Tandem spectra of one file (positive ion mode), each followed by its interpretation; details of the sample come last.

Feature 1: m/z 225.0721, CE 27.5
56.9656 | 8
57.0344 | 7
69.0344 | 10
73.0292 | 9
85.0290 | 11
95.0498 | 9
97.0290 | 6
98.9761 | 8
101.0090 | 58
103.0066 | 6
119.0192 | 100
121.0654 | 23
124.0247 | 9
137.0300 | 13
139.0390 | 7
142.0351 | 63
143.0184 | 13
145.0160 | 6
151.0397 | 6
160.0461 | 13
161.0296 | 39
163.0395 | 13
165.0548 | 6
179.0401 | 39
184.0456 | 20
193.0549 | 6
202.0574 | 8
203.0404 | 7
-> Small ions: 97.0290 C5H5O2+, 95.0498 C6H7O+, 85.0290 C4H5O2+.

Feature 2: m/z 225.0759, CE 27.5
53.0394 | 4
65.0395 | 4 C5H5+
67.0550 | 5 C5H7+
79.0549 | 7 C6H7+
81.0705 | 5 C6H9+
91.0549 | 38 C7H7+ benzyl/tropylium
95.0498 | 39 C6H7O+
99.0447 | 4 C5H7O2+
105.0338 | 4
109.0653 | 5 C7H9O+
119.0495 | 41 C8H7O+
123.0080 | 4
123.0441 | 12 C7H7O2+
132.0207 | 3
137.0598 | 5 C8H9O2+
139.0391 | 51 C7H7O3+
147.0441 | 31 C9H7O2+ coumaroyl acylium
149.0234 | 7 C8H5O3+
151.0392 | 54 C8H7O3+
164.0470 | 4
165.0549 | 100 C9H9O3+
175.0392 | 54 C10H7O3+
179.0707 | 4
183.0652 | 9 C9H11O4+
192.0416 | 15 C10H8O4+•
193.0497 | 5 C10H9O4+
207.0655 | 85 C11H11O4+
225.0756 | 9 precursor
-> Likely Sinapic acid, COc1cc(C=CC(=O)O)cc(OC)c1O (C11H12O5, [M+H]+). (p = 0.78).
Ranked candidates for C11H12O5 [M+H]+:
  Sinapic acid, COc1cc(C=CC(=O)O)cc(OC)c1O, p=0.78
  not listed, p=0.22

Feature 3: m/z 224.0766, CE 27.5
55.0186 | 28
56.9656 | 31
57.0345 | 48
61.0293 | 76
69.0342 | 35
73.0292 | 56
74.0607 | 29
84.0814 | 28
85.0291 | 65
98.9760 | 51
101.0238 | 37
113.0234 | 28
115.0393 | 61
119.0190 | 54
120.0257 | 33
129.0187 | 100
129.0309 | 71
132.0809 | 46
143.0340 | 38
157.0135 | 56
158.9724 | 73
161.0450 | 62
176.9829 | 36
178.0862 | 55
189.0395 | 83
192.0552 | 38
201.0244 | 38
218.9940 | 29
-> Mass differences fit H2O + NH3 to 189.0395. Small ions: 161.0450 C6H9O5+, 115.0393 C5H7O3+, 101.0238 C4H5O3+, 85.0291 C4H5O2+, 74.0607 C3H8NO+, 69.0342 C4H5O+.

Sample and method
Source given for the study: Osmanthus fragrans
Instrument: Q Exactive
Dataset: Reference metabolome of Osmanthus fragrans, several tissues, redundant spectra removed
